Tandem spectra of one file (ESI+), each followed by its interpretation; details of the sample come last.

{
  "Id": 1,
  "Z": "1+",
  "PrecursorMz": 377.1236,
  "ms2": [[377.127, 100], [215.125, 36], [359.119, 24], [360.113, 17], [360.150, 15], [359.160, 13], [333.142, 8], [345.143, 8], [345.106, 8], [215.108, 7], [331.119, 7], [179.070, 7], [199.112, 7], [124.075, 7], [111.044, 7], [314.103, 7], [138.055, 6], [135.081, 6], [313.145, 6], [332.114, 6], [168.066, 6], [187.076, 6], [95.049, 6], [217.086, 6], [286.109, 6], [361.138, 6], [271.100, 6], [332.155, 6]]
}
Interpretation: Precursor loses CH2O2 to 331.119. It comes off at 3.1 min.

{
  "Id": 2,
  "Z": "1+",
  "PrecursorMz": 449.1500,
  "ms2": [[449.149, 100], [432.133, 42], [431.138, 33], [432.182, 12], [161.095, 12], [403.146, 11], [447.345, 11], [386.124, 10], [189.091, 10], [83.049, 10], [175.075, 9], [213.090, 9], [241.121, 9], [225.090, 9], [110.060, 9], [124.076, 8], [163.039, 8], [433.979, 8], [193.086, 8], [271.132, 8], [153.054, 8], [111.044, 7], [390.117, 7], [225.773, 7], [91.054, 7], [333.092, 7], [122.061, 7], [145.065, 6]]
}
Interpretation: Precursor loses H2O to 431.138, CH2O2 to 403.146. By mass alone: 122.061 C7H8NO+, 91.054 C7H7+. Commonly read as 91.054 (benzyl or tropylium), though other structures fit. It comes off at 3.1 min.

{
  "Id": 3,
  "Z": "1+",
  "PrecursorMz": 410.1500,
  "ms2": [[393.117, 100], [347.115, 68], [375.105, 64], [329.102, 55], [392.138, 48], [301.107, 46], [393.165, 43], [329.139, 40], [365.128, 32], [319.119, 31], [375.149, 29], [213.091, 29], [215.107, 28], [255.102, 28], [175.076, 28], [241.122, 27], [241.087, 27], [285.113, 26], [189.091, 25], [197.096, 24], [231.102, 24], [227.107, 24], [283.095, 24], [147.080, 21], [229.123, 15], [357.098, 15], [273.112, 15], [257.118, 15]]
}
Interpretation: Reads as metal adduct ion. Confidence 0.67. It comes off at 3.2 min.

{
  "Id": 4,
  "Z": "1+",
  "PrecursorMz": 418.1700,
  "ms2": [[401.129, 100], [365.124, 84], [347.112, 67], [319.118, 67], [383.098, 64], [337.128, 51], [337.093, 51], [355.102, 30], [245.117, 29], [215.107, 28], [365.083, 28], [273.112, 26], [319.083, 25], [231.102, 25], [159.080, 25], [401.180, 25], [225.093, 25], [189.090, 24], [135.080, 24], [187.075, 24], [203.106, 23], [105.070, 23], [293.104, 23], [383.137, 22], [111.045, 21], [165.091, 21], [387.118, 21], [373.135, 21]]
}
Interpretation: Tentative composition C18H28NO10+. Confidence 0.56. It comes off at 3.2 min.
Fragment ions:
  105.070: C8H9+
  111.045: C6H7O2+
  135.080: C9H11O+
  159.080: C11H11O+
  165.091: C10H13O2+
  187.075: C12H11O2+
  189.090: C12H13O2+
  203.106: C13H15O2+
  215.107: C14H15O2+
  245.117: C15H17O3+ loss of C3H11NO7
  273.112: C16H17O4+ loss of C2H11NO6
  293.104: C15H17O6+ loss of C3H11NO4
  319.083: C16H15O7+ loss of C2H13NO3
  319.118: C17H19O6+ loss of CH9NO4
  337.093: C16H17O8+ loss of C2H11NO2
  337.128: C17H21O7+ loss of CH7NO3
  347.112: C18H19O7+ loss of H9NO3
  355.102: C16H19O9+ loss of C2H9NO
  365.124: C18H21O8+ loss of 2 H2O + NH3
  373.135: C16H23NO9+•

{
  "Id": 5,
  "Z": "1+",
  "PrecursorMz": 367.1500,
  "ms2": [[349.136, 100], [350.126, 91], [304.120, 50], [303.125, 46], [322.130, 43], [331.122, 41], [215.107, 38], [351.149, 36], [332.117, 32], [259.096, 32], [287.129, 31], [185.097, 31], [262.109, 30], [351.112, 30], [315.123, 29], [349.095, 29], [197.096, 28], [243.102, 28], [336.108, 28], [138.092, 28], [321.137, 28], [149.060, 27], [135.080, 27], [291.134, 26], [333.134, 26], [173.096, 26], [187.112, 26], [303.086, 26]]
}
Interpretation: Precursor loses NH3 to 350.126, CH5N to 336.108, CH3NO to 322.130. It comes off at 3.2 min.

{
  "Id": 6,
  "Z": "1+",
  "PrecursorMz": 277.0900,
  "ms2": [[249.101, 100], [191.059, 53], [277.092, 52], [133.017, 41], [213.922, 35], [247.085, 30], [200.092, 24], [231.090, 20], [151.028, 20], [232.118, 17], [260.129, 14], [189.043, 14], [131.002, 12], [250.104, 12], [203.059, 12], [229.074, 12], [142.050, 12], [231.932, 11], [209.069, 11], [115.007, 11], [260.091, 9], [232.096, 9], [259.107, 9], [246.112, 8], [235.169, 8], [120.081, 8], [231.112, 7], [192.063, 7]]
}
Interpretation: By mass alone: 142.050 C6H8NO3+. It comes off at 3.3 min.

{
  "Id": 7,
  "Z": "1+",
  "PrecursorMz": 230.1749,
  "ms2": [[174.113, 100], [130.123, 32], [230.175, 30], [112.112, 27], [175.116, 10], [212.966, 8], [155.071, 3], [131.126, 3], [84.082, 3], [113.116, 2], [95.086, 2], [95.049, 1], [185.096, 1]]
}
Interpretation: Likely Icaridin, CCC(C)OC(=O)N1CCCCC1CCO or a close isomer (C12H23NO3, [M+H]+). Confidence 0.80. It comes off at 3.6 min.
Fragment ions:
  112.112: C7H14N+ loss of C5H10O3
  130.123: C7H16NO+ loss of C5H8O2
  174.113: C8H16NO3+ loss of C4H8
  230.175: C12H24NO3+ (precursor)
Chance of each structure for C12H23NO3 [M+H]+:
  Icaridin, CCC(C)OC(=O)N1CCCCC1CCO, p=0.40
  none of these, p=0.60

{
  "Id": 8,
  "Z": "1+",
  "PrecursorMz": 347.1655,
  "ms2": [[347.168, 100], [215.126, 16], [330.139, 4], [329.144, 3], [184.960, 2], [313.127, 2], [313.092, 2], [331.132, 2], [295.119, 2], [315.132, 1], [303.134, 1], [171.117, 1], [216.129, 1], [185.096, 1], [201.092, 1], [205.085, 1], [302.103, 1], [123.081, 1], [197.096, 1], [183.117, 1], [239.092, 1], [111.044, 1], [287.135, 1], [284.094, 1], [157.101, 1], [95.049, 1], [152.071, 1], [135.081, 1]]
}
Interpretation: Precursor loses NH3 to 330.139. By mass alone: 171.117 C13H15+, 157.101 C12H13+. It comes off at 3.7 min.

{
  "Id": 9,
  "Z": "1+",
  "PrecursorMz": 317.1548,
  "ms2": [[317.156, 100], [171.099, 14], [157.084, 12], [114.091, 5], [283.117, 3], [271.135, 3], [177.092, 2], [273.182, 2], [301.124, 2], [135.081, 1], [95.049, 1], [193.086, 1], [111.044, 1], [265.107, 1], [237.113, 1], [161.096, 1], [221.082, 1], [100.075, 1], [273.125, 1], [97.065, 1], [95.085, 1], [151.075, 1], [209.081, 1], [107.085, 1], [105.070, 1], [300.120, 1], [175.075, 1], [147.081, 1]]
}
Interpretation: Tentative composition C13H26NaO7+. A better scan would help confirm this. Confidence 0.70. It comes off at 3.7 min.
Fragment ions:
  95.049: C6H7O+
  95.085: C7H11+
  97.065: C6H9O+
  105.070: C8H9+
  107.085: C8H11+
  111.044: C6H7O2+
  135.081: C9H11O+ loss of C4H15NaO6
  147.081: C10H11O+ loss of C3H15NaO6
  151.075: C9H11O2+ loss of C4H15NaO5
  157.084: C6H14NaO3+ loss of C7H12O4
  161.096: C11H13O+ loss of C2H13NaO6
  171.099: C7H16NaO3+ loss of C6H10O4
  175.075: C11H11O2+ loss of C2H15NaO5
  177.092: C11H13O2+ loss of C2H13NaO5
  193.086: C11H13O3+ loss of C2H13NaO4
  301.124: C12H22NaO7+ loss of CH4
  317.156: C13H26NaO7+ (precursor)

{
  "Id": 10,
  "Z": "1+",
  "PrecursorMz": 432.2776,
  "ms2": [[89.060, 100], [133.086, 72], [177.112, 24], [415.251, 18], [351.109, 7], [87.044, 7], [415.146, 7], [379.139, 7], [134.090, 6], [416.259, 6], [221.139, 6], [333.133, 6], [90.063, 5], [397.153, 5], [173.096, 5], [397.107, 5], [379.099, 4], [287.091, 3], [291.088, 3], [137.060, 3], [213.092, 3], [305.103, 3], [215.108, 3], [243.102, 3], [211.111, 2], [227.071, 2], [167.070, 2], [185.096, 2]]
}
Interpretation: [M+NH4]+ of C18H38O10, probably Nonaethylene glycol, OCCOCCOCCOCCOCCOCCOCCOCCOCCO. Confidence 0.83. It comes off at 3.7 min.
Fragment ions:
  87.044: C4H7O2+
  89.060: C4H9O2+ (piece *CCOCCO)
  133.086: C6H13O3+ (piece *CCOCCOCCO)
  173.096: C12H13O+
  177.112: C8H17O4+ (piece *CCOCCOCCOCCO)
  221.139: C10H21O5+ (piece *CCOCCOCCOCCOCCO)
  415.251: C18H39O10+ loss of NH3
Chance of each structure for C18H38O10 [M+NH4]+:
  Nonaethylene glycol, OCCOCCOCCOCCOCCOCCOCCOCCOCCO, p=0.83
  none of these, p=0.17

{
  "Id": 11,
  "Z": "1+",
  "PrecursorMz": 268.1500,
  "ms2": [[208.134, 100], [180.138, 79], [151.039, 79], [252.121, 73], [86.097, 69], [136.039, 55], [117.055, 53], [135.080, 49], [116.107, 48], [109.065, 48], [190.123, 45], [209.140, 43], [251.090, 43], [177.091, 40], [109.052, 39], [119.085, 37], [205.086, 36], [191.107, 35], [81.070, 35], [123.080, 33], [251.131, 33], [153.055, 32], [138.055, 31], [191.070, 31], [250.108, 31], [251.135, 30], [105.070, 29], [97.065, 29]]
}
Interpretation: By mass alone: 117.055 C5H9O3+, 86.097 C5H12N+, 81.070 C6H9+. Commonly read as 86.097 (leucine or isoleucine immonium), though other structures fit. It comes off at 3.7 min.

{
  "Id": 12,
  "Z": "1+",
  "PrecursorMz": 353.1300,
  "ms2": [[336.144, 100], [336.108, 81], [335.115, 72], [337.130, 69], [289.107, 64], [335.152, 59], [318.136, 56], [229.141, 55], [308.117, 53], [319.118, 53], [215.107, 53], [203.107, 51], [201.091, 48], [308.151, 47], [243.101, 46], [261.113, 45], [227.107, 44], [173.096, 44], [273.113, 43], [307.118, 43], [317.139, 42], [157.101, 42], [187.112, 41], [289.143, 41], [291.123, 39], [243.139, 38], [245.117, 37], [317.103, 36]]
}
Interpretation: Probably not a sample metabolite as such: calcium adduct ion, CaC13H29O6S+. Confidence 0.61. It comes off at 3.8 min.

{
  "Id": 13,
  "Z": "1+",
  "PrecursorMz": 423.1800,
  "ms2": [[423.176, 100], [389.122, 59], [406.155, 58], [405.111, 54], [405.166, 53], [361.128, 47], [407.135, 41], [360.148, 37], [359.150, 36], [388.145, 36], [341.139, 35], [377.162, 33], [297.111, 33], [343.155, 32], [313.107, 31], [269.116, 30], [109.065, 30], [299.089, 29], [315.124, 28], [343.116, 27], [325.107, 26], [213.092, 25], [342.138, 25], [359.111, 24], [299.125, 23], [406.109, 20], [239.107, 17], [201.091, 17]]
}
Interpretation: Precursor loses NH3 to 406.155, H2O + NH3 to 388.145. It comes off at 3.9 min.

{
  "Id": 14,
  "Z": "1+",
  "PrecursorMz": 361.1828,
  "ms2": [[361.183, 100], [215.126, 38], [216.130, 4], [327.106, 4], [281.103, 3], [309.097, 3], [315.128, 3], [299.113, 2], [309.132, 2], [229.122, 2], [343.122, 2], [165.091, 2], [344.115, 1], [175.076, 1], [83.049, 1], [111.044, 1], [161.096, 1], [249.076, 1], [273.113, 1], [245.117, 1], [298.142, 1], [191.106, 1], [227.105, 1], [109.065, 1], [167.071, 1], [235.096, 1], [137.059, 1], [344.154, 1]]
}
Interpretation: Likely formula C15H30O8 ([M+Na]+, ion C15H30NaO8+). Confidence 0.80. It comes off at 3.9 min.
Fragment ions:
  165.091: C10H13O2+ loss of C5H17NaO6
  215.126: C9H20NaO4+ loss of C6H10O4
  361.183: C15H30NaO8+ (precursor)

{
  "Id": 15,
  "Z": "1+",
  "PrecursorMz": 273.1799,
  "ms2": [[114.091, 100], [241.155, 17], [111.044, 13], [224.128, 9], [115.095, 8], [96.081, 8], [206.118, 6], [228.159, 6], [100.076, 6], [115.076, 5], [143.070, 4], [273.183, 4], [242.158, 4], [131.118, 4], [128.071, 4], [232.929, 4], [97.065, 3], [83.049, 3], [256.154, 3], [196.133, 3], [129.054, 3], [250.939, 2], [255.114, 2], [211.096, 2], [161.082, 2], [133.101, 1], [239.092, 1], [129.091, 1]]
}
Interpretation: Likely formula C13H24N2O4 ([M+H]+, ion C13H25N2O4+). Confidence 0.97. It comes off at 3.9 min.
Fragment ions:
  96.081: C6H10N+ loss of C7H15NO4
  100.076: C5H10NO+ loss of C8H15NO3
  111.044: C6H7O2+ loss of C7H18N2O2
  114.091: C6H12NO+ loss of C7H13NO3
  115.076: C6H11O2+ loss of C7H14N2O2
  143.070: C7H11O3+ loss of C6H14N2O
  206.118: C12H16NO2+ loss of CH9NO2
  224.128: C12H18NO3+ loss of CH7NO
  228.159: C12H22NO3+ loss of CH3NO
  241.155: C12H21N2O3+ loss of CH4O
  273.183: C13H25N2O4+ (precursor)
Chance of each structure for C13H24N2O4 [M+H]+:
  NC(=O)CCCCCNC(=O)CCCCCC(=O)O (in silico), p=0.07
  COC(=O)CCCCC(=O)NCCCCCC(N)=O (in silico), p=0.05
  none of these, p=0.88

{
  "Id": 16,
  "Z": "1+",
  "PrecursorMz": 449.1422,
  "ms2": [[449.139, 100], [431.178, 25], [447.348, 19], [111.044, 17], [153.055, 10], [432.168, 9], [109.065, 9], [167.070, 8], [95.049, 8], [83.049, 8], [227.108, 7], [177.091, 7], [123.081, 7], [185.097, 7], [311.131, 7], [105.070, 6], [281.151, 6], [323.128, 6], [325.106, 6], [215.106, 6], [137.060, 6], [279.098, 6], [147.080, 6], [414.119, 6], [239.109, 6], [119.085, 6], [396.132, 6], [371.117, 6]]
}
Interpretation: By mass alone: 119.085 C9H11+, 105.070 C8H9+. It comes off at 3.9 min.

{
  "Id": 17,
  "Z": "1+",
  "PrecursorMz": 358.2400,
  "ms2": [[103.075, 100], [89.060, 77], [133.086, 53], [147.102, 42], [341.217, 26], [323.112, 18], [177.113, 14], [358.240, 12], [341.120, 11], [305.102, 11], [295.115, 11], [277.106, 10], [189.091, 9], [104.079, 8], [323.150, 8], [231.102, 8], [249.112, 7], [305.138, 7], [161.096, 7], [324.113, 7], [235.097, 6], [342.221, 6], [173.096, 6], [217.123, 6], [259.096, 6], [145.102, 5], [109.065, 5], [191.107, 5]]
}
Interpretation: Tentatively COCCOCCOCCOCCOCCOCCOCCO or a related isomer (C15H32O8, [M+NH4]+). Confidence 0.51. It comes off at 4.0 min.
Fragment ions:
  89.060: C4H9O2+
  103.075: C5H11O2+
  109.065: C7H9O+
  133.086: C6H13O3+
  145.102: C11H13+
  147.102: C7H15O3+
  161.096: C11H13O+ loss of C4H23NO7
  173.096: C12H13O+ loss of C3H23NO7
  177.113: C8H17O4+ loss of C7H19NO4
  189.091: C12H13O2+ loss of C3H23NO6
  191.107: C12H15O2+ loss of C3H21NO6
  341.217: C15H33O8+ loss of NH3
  358.240: C15H36NO8+ (precursor)
Chance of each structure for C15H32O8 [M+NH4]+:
  COCCOCCOCCOCCOCCOCCOCCO, p=0.40
  none of these, p=0.60

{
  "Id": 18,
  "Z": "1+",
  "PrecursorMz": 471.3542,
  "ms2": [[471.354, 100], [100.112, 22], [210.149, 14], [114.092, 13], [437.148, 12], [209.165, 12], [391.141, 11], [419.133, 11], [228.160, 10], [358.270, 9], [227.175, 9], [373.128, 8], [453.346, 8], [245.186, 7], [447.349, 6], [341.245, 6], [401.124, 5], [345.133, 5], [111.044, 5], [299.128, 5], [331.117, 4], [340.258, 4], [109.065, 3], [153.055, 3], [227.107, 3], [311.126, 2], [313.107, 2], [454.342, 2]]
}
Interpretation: Likely formula C24H46N4O5 ([M+H]+, ion C24H47N4O5+). Confidence 0.82. It comes off at 4.0 min.
Fragment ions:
  100.112: C6H14N+
  109.065: C7H9O+
  111.044: C6H7O2+
  114.092: C6H12NO+
  153.055: C8H9O3+
  209.165: C12H21N2O+
  210.149: C12H20NO2+
  227.107: C15H15O2+
  227.175: C12H23N2O2+
  228.160: C12H22NO3+
  245.186: C12H25N2O3+
  340.258: C18H34N3O3+ loss of C6H13NO2
  341.245: C18H33N2O4+ loss of C6H14N2O
  358.270: C18H36N3O4+ loss of C6H11NO
  453.346: C24H45N4O4+ loss of H2O
  471.354: C24H47N4O5+ (precursor)

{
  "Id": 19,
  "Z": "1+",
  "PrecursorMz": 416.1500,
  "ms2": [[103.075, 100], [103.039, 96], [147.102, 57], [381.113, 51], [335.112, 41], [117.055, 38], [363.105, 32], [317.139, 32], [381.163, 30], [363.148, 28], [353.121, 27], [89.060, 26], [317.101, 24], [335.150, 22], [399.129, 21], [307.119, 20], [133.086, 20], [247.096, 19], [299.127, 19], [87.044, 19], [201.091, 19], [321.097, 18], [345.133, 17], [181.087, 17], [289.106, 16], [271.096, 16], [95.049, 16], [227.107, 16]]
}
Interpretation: Candidate ion formulas, none certain: C22H26NO5S+ (95% of fragment height). Precursor loses H2O + NH3 to 381.113. By mass alone: 117.055 C5H9O3+, 103.039 C4H7O3+, 89.060 C4H9O2+, 87.044 C4H7O2+. Commonly read as 89.060 (polyethylene glycol unit), though other structures fit. It comes off at 4.1 min.

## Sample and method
Source given for the study: environmental samples
Acquired on: Q Exactive
Preparation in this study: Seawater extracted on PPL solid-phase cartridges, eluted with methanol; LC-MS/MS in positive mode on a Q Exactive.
Material: seawater dissolved organic matter
Extract: PPL solid-phase extraction
Method: positive mode
Data set: Marine DOM Hawaii K-Bay Survey
